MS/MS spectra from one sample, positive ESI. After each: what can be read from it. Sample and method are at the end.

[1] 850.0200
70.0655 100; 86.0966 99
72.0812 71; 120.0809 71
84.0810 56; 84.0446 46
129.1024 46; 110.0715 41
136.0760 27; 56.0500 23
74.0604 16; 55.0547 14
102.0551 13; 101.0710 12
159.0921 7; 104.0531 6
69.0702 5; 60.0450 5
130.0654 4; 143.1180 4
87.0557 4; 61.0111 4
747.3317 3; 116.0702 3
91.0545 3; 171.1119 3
Fragments with one fitting formula: 159.0921 C10H11N2+, 136.0760 C8H10NO+, 129.1024 C6H13N2O+, 120.0809 C8H10N+, 110.0715 C5H8N3+, 102.0551 C4H8NO2+, 101.0710 C4H9N2O+, 86.0966 C5H12N+, 84.0810 C5H10N+, 84.0446 C4H6NO+, 74.0604 C3H8NO+, 72.0812 C4H10N+, 70.0655 C4H8N+, 56.0500 C3H6N+, 55.0547 C4H7+. Often a marker: 136.0760 (tyrosine immonium), 120.0809 (phenylalanine immonium), 110.0715 (histidine immonium); isomers are possible. Retention 5.3 min.

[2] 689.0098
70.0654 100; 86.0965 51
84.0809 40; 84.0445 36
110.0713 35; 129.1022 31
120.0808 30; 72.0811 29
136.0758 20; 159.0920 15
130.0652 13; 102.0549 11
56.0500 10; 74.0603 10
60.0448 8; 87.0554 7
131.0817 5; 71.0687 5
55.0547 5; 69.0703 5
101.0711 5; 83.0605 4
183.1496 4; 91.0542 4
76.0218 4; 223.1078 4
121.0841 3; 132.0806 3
Fragments with one fitting formula: 159.0920 C10H11N2+, 136.0758 C8H10NO+, 131.0817 C5H11N2O2+, 130.0652 C9H8N+, 129.1022 C6H13N2O+, 120.0808 C8H10N+, 110.0713 C5H8N3+, 102.0549 C4H8NO2+, 87.0554 C3H7N2O+, 86.0965 C5H12N+, 84.0809 C5H10N+, 84.0445 C4H6NO+, 74.0603 C3H8NO+, 72.0811 C4H10N+, 70.0654 C4H8N+, 60.0448 C2H6NO+, 56.0500 C3H6N+. Often a marker: 136.0758 (tyrosine immonium), 120.0808 (phenylalanine immonium), 110.0713 (histidine immonium); isomers are possible. Retention 4.5 min.

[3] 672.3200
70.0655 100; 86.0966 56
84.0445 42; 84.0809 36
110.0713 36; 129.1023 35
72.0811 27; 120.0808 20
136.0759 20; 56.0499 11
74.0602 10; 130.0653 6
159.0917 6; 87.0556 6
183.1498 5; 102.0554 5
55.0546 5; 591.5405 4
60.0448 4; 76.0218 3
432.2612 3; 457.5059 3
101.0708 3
Fragments with one fitting formula: 159.0917 C10H11N2+, 136.0759 C8H10NO+, 130.0653 C9H8N+, 129.1023 C6H13N2O+, 120.0808 C8H10N+, 110.0713 C5H8N3+, 102.0554 C4H8NO2+, 87.0556 C3H7N2O+, 86.0966 C5H12N+, 84.0809 C5H10N+, 84.0445 C4H6NO+, 74.0602 C3H8NO+, 72.0811 C4H10N+, 70.0655 C4H8N+, 56.0499 C3H6N+. Often a marker: 136.0759 (tyrosine immonium), 120.0808 (phenylalanine immonium), 110.0713 (histidine immonium); isomers are possible. Retention 4.6 min.

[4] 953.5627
86.0966 100 = C5H12N+; 84.0810 52 = C5H10N+
70.0655 50 = C4H8N+; 129.1024 48 = C6H13N2O+
120.0809 38 = C8H10N+; 84.0446 36 = C4H6NO+
72.0810 33 = C4H10N+; 136.0760 23 = C8H10NO+
56.0500 22 = C3H6N+; 104.0528 17
110.0711 16; 74.0603 15 = C3H8NO+
102.0551 12 = C4H8NO2+; 87.0554 12 = C3H7N2O+
159.0922 9 = C10H11N2+; 101.0709 8 = C4H9N2O+
174.0581 7; 55.0547 7 = C4H7+
146.0630 6; 130.0656 4 = C9H8N+
69.0702 4; 61.0111 4
234.1247 4; 87.0997 4
143.1175 3; 70.0292 3
129.0660 3
Tentatively the lipid LPC 14:1 (C22H44NO7P, [2M+Na]+). Another ion of the same compound would help confirm this. Retention 5.4 min.

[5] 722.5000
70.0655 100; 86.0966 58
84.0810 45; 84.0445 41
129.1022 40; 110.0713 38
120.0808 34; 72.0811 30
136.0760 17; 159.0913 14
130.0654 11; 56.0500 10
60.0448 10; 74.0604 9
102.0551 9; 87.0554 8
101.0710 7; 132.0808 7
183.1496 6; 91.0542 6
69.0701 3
Fragments with one fitting formula: 159.0913 C10H11N2+, 136.0760 C8H10NO+, 132.0808 C9H10N+, 130.0654 C9H8N+, 129.1022 C6H13N2O+, 120.0808 C8H10N+, 110.0713 C5H8N3+, 102.0551 C4H8NO2+, 101.0710 C4H9N2O+, 91.0542 C7H7+, 87.0554 C3H7N2O+, 86.0966 C5H12N+, 84.0810 C5H10N+, 84.0445 C4H6NO+, 74.0604 C3H8NO+, 72.0811 C4H10N+, 70.0655 C4H8N+, 60.0448 C2H6NO+, 56.0500 C3H6N+. Often a marker: 136.0760 (tyrosine immonium), 120.0808 (phenylalanine immonium), 110.0713 (histidine immonium); isomers are possible. Retention 4.6 min.

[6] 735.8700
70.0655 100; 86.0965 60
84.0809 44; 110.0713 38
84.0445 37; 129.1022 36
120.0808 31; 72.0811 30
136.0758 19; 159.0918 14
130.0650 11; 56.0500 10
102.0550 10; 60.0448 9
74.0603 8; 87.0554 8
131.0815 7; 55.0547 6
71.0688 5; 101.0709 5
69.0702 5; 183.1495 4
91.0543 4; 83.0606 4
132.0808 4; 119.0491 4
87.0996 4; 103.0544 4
Fragments with one fitting formula: 159.0918 C10H11N2+, 136.0758 C8H10NO+, 131.0815 C5H11N2O2+, 130.0650 C9H8N+, 129.1022 C6H13N2O+, 120.0808 C8H10N+, 110.0713 C5H8N3+, 102.0550 C4H8NO2+, 87.0554 C3H7N2O+, 86.0965 C5H12N+, 84.0809 C5H10N+, 84.0445 C4H6NO+, 74.0603 C3H8NO+, 72.0811 C4H10N+, 70.0655 C4H8N+, 60.0448 C2H6NO+, 56.0500 C3H6N+, 55.0547 C4H7+. Often a marker: 136.0758 (tyrosine immonium), 120.0808 (phenylalanine immonium), 110.0713 (histidine immonium); isomers are possible. Retention 4.5 min.

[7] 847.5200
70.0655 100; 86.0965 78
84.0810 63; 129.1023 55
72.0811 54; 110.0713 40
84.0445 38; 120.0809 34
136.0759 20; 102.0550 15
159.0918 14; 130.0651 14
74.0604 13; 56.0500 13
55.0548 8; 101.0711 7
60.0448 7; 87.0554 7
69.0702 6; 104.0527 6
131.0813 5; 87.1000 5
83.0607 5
Fragments with one fitting formula: 159.0918 C10H11N2+, 136.0759 C8H10NO+, 130.0651 C9H8N+, 129.1023 C6H13N2O+, 120.0809 C8H10N+, 110.0713 C5H8N3+, 102.0550 C4H8NO2+, 101.0711 C4H9N2O+, 87.0554 C3H7N2O+, 86.0965 C5H12N+, 84.0810 C5H10N+, 84.0445 C4H6NO+, 74.0604 C3H8NO+, 72.0811 C4H10N+, 70.0655 C4H8N+, 69.0702 C5H9+, 60.0448 C2H6NO+, 56.0500 C3H6N+, 55.0548 C4H7+. Often a marker: 136.0759 (tyrosine immonium), 120.0809 (phenylalanine immonium), 110.0713 (histidine immonium); isomers are possible. Retention 4.6 min.

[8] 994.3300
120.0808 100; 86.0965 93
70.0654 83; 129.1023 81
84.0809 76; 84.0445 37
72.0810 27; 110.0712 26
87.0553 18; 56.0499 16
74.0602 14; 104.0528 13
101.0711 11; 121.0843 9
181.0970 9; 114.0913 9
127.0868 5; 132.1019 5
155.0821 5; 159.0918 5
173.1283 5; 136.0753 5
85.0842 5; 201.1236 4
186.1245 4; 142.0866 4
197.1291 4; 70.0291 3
Fragments with one fitting formula: 159.0918 C10H11N2+, 155.0821 C7H11N2O2+, 132.1019 C6H14NO2+, 129.1023 C6H13N2O+, 127.0868 C6H11N2O+, 120.0808 C8H10N+, 114.0913 C6H12NO+, 110.0712 C5H8N3+, 101.0711 C4H9N2O+, 87.0553 C3H7N2O+, 86.0965 C5H12N+, 84.0809 C5H10N+, 84.0445 C4H6NO+, 74.0602 C3H8NO+, 72.0810 C4H10N+, 70.0654 C4H8N+, 56.0499 C3H6N+. Often a marker: 120.0808 (phenylalanine immonium), 110.0712 (histidine immonium), 86.0965 (leucine or isoleucine immonium); isomers are possible. Retention 4.2 min.

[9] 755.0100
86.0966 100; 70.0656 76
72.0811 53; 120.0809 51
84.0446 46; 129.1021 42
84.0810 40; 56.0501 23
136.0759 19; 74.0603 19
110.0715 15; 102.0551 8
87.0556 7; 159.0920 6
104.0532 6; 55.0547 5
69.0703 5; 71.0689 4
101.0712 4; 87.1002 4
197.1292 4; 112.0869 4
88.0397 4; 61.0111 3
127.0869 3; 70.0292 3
Fragments with one fitting formula: 159.0920 C10H11N2+, 136.0759 C8H10NO+, 129.1021 C6H13N2O+, 120.0809 C8H10N+, 110.0715 C5H8N3+, 102.0551 C4H8NO2+, 87.0556 C3H7N2O+, 86.0966 C5H12N+, 84.0810 C5H10N+, 84.0446 C4H6NO+, 74.0603 C3H8NO+, 72.0811 C4H10N+, 70.0656 C4H8N+, 69.0703 C5H9+, 56.0501 C3H6N+, 55.0547 C4H7+. Often a marker: 136.0759 (tyrosine immonium), 120.0809 (phenylalanine immonium), 110.0715 (histidine immonium); isomers are possible. Retention 5.1 min.

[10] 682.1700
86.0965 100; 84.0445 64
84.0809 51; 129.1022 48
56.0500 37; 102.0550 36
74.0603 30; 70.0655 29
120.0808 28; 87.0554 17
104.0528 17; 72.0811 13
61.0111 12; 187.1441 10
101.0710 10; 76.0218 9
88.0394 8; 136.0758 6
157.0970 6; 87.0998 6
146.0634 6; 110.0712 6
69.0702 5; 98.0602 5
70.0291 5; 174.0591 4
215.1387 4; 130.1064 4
Fragments with one fitting formula: 157.0970 C7H13N2O2+, 136.0758 C8H10NO+, 129.1022 C6H13N2O+, 120.0808 C8H10N+, 110.0712 C5H8N3+, 102.0550 C4H8NO2+, 101.0710 C4H9N2O+, 88.0394 C3H6NO2+, 87.0554 C3H7N2O+, 86.0965 C5H12N+, 84.0809 C5H10N+, 84.0445 C4H6NO+, 74.0603 C3H8NO+, 72.0811 C4H10N+, 70.0655 C4H8N+, 56.0500 C3H6N+. Often a marker: 120.0808 (phenylalanine immonium), 86.0965 (leucine or isoleucine immonium), 84.0809 (lysine or pipecolate immonium); isomers are possible. Retention 4.0 min.

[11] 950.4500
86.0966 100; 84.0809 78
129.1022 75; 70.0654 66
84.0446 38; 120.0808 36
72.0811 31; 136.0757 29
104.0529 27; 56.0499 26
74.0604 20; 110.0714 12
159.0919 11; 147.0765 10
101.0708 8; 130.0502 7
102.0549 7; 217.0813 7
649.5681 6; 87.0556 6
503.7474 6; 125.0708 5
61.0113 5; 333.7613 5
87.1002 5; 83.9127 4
Fragments with one fitting formula: 159.0919 C10H11N2+, 147.0765 C5H11N2O3+, 136.0757 C8H10NO+, 130.0502 C5H8NO3+, 129.1022 C6H13N2O+, 125.0708 C6H9N2O+, 120.0808 C8H10N+, 110.0714 C5H8N3+, 102.0549 C4H8NO2+, 101.0708 C4H9N2O+, 87.0556 C3H7N2O+, 86.0966 C5H12N+, 84.0809 C5H10N+, 84.0446 C4H6NO+, 74.0604 C3H8NO+, 72.0811 C4H10N+, 70.0654 C4H8N+, 56.0499 C3H6N+. Often a marker: 136.0757 (tyrosine immonium), 120.0808 (phenylalanine immonium), 86.0966 (leucine or isoleucine immonium); isomers are possible. Retention 4.1 min.

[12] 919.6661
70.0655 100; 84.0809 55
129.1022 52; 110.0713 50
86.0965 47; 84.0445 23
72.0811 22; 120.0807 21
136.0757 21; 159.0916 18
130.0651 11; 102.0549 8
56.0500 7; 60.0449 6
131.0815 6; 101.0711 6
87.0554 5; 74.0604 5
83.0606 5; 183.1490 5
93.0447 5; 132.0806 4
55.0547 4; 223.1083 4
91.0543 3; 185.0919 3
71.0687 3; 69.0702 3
Fragments with one fitting formula: 159.0916 C10H11N2+, 136.0757 C8H10NO+, 131.0815 C5H11N2O2+, 130.0651 C9H8N+, 129.1022 C6H13N2O+, 120.0807 C8H10N+, 110.0713 C5H8N3+, 102.0549 C4H8NO2+, 101.0711 C4H9N2O+, 87.0554 C3H7N2O+, 86.0965 C5H12N+, 84.0809 C5H10N+, 84.0445 C4H6NO+, 83.0606 C4H7N2+, 74.0604 C3H8NO+, 72.0811 C4H10N+, 70.0655 C4H8N+, 60.0449 C2H6NO+, 56.0500 C3H6N+. Often a marker: 159.0916 (tryptophan immonium), 136.0757 (tyrosine immonium), 120.0807 (phenylalanine immonium); isomers are possible. Retention 4.5 min.

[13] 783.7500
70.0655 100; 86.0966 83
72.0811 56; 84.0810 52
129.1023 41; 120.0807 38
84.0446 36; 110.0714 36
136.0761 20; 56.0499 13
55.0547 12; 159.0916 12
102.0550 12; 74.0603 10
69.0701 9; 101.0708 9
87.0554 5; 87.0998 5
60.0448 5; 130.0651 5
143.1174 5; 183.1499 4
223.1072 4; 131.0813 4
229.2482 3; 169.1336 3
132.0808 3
Fragments with one fitting formula: 159.0916 C10H11N2+, 136.0761 C8H10NO+, 129.1023 C6H13N2O+, 120.0807 C8H10N+, 110.0714 C5H8N3+, 102.0550 C4H8NO2+, 101.0708 C4H9N2O+, 87.0554 C3H7N2O+, 86.0966 C5H12N+, 84.0810 C5H10N+, 84.0446 C4H6NO+, 74.0603 C3H8NO+, 72.0811 C4H10N+, 70.0655 C4H8N+, 69.0701 C5H9+, 60.0448 C2H6NO+, 56.0499 C3H6N+, 55.0547 C4H7+. Often a marker: 136.0761 (tyrosine immonium), 120.0807 (phenylalanine immonium), 110.0714 (histidine immonium); isomers are possible. Retention 4.6 min.

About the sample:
Sample origin: Mus musculus
Instrument: Q Exactive
Study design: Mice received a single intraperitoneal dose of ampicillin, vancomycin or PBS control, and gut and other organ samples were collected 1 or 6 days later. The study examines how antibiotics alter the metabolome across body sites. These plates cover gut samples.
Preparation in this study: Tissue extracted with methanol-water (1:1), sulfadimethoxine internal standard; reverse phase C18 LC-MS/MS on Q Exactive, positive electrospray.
Extract: methanol-water (1:1)
Material: liver
Method: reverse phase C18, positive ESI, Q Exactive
Title: ABX 3D Mouse Plates 1-16
